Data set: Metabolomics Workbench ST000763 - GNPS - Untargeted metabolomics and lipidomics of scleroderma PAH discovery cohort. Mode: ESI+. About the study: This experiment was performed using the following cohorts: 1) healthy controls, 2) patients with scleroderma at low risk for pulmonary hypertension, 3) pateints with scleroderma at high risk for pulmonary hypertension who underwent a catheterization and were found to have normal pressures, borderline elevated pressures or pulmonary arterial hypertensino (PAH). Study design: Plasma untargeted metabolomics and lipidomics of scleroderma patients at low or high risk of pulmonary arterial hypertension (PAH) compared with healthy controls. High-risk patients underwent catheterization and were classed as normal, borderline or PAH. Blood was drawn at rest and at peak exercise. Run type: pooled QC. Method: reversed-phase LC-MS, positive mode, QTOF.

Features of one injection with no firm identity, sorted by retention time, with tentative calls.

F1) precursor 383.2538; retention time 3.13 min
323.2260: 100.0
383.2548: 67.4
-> Best ion formula, uncertain: C20H40KO4+. Another ion of the same compound would help confirm this. Much of the strong signal is not assigned to this ion.

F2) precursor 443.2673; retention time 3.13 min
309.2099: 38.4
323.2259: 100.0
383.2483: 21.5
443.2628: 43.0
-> Precursor loses C2H4O2 to 383.2483. Ranked ion formulas (unconfirmed): C21H39N4O4S+, score 0.16. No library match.

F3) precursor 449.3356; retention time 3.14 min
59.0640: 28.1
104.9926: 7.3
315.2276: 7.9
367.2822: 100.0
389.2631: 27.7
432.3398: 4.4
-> Ranked ion formulas (unconfirmed): C26H45N2O4+, score 0.17. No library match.

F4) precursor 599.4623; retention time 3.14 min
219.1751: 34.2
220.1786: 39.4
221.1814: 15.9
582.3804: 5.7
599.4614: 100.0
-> Best ion formula, uncertain: C36H64NaO5+. Another ion of the same compound would help confirm this. (p = 0.78)

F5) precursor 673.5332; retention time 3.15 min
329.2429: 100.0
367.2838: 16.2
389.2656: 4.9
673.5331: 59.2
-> Ranked ion formulas (unconfirmed): C37H73N2O8+, score 0.09. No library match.

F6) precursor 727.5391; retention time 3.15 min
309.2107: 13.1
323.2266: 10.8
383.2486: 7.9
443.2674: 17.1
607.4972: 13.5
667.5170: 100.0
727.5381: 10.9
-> Precursor loses C2H4O2 to 667.5170. Ranked ion formulas (unconfirmed): C40H76N2O7P+, score 0.10. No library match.

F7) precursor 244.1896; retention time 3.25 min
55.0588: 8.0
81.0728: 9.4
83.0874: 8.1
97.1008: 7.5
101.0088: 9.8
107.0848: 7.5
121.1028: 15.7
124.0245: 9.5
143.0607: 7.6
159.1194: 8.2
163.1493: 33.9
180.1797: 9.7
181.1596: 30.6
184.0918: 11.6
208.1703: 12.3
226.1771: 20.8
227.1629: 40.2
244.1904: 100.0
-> Precursor loses NH3 to 227.1629. The ion is C13H26NO3+. This scan alone may not settle the call.

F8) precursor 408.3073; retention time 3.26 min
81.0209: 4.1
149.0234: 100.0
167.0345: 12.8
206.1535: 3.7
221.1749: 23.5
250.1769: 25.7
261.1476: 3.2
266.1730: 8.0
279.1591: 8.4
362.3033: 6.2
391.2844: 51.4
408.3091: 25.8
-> Ion C24H42NO4+, likely [M+NH4]+ of C24H38O4; structure open. Likely class: Benzene and substituted derivatives. (p = 0.87).
Chance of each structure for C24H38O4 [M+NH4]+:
  Bis(2-ethylhexyl) terephthalate, CCCCC(CC)COC(=O)c1ccc(C(=O)OCC(CC)CCCC)cc1, p=0.30
  bis(2-ethylhexyl) benzene-1,3-dicarboxylate, CCCCC(CC)COC(=O)c1cccc(C(=O)OCC(CC)CCCC)c1, p=0.09
  dioctyl benzene-1,4-dicarboxylate, CCCCCCCCOC(=O)c1ccc(C(=O)OCCCCCCCC)cc1, p=0.06
  bis(6-methylheptyl) benzene-1,3-dicarboxylate, CC(C)CCCCCOC(=O)c1cccc(C(=O)OCCCCCC(C)C)c1, p=0.04
  dioctyl benzene-1,3-dicarboxylate, CCCCCCCCOC(=O)c1cccc(C(=O)OCCCCCCCC)c1, p=0.04
  not listed, p=0.47

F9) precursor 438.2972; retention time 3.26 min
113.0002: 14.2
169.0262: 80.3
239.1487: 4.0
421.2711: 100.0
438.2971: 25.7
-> Precursor loses NH3 to 421.2711. Ranked ion formulas (unconfirmed): C21H45NO6P+, score 0.73. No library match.

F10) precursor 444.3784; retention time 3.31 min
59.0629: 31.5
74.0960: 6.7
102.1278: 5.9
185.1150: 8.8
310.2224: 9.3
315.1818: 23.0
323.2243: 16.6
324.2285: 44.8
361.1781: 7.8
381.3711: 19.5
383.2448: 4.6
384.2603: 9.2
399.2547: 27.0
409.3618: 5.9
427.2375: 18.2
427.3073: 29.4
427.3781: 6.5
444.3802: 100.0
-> Small ions: 102.1278 C6H16N+, 74.0960 C4H12N+. No confident formula. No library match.

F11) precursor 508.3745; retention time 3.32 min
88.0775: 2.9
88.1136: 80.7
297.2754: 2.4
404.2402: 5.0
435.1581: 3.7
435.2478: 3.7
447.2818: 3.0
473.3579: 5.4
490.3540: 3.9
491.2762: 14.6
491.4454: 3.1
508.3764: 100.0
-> Best ion formula, uncertain: C28H55KNO4+. Another ion of the same compound would help confirm this.

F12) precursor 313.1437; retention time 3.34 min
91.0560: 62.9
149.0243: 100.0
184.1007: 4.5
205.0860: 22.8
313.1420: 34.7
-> Likely Benzyl butyl phthalate, CCCCOC(=O)c1ccccc1C(=O)OCc1ccccc1 or a close isomer (C19H20O4, [M+H]+). Likely class: Benzene and substituted derivatives. (p = 0.81).
Chance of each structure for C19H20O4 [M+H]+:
  Benzyl butyl phthalate, CCCCOC(=O)c1ccccc1C(=O)OCc1ccccc1, p=0.45
  not listed, p=0.55

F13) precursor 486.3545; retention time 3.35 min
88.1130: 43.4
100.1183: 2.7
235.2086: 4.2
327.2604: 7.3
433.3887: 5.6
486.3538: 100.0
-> Best ion formula, uncertain: C28H49NNaO4+. Another ion of the same compound would help confirm this. (p = 0.71)

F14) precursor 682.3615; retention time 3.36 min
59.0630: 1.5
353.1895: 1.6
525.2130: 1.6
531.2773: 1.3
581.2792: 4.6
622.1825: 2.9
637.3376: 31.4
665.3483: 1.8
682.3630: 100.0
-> Ranked ion formulas (unconfirmed): C35H56NO10S+, score 0.11. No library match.

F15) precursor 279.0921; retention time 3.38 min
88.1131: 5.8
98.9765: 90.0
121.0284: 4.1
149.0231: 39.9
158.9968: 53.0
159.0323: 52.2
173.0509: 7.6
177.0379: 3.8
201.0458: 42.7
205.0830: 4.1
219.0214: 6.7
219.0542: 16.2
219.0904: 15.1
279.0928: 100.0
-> Precursor loses C6H6 to 201.0458. The ion is C18H16OP+. Much of the strong signal is not assigned to this ion.
